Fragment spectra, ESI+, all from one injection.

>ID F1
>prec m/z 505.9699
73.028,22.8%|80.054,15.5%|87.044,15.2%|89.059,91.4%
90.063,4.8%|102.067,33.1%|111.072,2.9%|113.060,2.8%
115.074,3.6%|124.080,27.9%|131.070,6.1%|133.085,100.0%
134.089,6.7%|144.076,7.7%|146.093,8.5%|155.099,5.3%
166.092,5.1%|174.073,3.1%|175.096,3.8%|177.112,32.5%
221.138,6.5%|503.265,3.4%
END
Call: Small ions: 89.059 C4H9O2+, 87.044 C4H7O2+, 73.028 C3H5O2+. Commonly read as 89.059 (polyethylene glycol unit), though other structures fit. Formula: undetermined. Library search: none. Elutes at 4.8 min.

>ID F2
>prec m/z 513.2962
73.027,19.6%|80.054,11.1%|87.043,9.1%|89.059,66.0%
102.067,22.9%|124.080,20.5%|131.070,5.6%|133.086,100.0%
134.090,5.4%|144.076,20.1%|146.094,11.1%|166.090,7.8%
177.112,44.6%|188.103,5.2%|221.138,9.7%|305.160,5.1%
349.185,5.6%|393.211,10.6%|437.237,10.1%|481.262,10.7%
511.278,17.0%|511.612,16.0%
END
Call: Small ions: 89.059 C4H9O2+, 87.043 C4H7O2+, 73.027 C3H5O2+. Commonly read as 89.059 (polyethylene glycol unit), though other structures fit. Formula: undetermined. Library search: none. Elutes at 4.8 min.

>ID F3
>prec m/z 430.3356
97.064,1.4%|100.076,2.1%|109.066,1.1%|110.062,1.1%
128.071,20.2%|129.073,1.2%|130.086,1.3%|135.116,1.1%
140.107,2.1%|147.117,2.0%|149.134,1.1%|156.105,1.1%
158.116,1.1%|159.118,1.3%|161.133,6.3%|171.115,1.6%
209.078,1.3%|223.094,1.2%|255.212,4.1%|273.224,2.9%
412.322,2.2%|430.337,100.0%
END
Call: Mass differences fit H2O to 412.322. Small ions: 135.116 C10H15+. Candidate ion formulas, none certain: C24H48NO3S+, score 0.34. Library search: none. Elutes at 4.8 min.

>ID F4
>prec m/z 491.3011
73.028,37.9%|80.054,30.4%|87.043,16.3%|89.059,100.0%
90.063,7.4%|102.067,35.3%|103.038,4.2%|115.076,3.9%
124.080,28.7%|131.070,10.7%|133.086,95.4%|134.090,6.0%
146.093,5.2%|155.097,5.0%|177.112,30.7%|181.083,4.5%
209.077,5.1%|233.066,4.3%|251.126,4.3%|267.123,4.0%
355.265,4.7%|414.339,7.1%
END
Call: Best ion formula, uncertain: C28H43O7+. A better scan would help confirm this. (p = 0.75). Elutes at 4.8 min.
Assigned peaks: 73.028 C3H5O2+; 87.043 C4H7O2+; 103.038 C4H7O3+; 131.070 C6H11O3+; 181.083 C10H13O3+; 209.077 C11H13O4+; 251.126 C14H19O4+; 267.123 C14H19O5+
Possible structures (probability): CA Succinoyl AP1 5, CC(CCC(=O)O)C1CCC2C3C(O)CC4CC(OC(=O)CCC(=O)O)CCC4(C)C3CC(O)C12C as [M+H-H2O]+: 0.10; CC(CCC(=O)O)C1CCC2C3C(=O)CC4CC(OC(=O)CCC(=O)O)CCC4(C)C3CCC12C as [M+H]+: 0.06; CC(CCC(=O)O)C1CCC2C3C(OC(=O)CCC(=O)O)CC4CC(=O)CCC4(C)C3CCC12C as [M+H]+: 0.04; not listed: 0.80

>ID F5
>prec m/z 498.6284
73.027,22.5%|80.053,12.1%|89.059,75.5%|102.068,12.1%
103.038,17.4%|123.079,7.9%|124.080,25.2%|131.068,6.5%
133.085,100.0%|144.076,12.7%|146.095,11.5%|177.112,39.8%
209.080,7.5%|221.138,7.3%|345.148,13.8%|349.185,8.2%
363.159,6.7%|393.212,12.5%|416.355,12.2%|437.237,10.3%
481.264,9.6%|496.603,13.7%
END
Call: Small ions: 89.059 C4H9O2+, 73.027 C3H5O2+. Commonly read as 89.059 (polyethylene glycol unit), though other structures fit. Formula: undetermined. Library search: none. Elutes at 4.8 min.

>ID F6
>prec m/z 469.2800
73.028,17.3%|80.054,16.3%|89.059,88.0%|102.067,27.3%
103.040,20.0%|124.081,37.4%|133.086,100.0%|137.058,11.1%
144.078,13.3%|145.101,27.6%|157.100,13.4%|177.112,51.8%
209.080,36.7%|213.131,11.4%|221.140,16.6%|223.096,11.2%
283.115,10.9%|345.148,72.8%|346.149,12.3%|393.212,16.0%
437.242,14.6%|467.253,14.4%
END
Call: Small ions: 89.059 C4H9O2+, 73.028 C3H5O2+. Commonly read as 89.059 (polyethylene glycol unit), though other structures fit. Formula: undetermined. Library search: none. Elutes at 4.8 min.

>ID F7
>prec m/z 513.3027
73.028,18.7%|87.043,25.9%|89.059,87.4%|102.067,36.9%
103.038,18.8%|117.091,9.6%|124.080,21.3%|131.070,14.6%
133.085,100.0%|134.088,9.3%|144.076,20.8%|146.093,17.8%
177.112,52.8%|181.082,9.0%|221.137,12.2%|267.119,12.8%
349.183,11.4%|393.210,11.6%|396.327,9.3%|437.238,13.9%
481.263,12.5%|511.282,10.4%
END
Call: Small ions: 89.059 C4H9O2+, 87.043 C4H7O2+, 73.028 C3H5O2+. Commonly read as 89.059 (polyethylene glycol unit), though other structures fit. Formula: undetermined. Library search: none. Elutes at 4.9 min.

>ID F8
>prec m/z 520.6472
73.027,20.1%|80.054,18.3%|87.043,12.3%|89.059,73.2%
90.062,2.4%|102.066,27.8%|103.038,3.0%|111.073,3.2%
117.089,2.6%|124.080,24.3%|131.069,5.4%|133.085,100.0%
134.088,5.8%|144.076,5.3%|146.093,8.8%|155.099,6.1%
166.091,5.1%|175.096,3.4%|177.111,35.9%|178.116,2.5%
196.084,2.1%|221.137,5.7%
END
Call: Small ions: 89.059 C4H9O2+, 87.043 C4H7O2+, 73.027 C3H5O2+. Commonly read as 89.059 (polyethylene glycol unit), though other structures fit. Formula: undetermined. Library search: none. Elutes at 4.8 min.

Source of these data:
Organism listed for the study: Homo sapiens
Acquired on: maXis
Study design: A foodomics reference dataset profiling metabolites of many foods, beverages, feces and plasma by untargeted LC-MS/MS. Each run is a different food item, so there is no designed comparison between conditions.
Extract: ethanol
Method: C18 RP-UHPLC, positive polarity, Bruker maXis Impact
Data set: CIAO C18-LC-MS/MS Positive Polarity
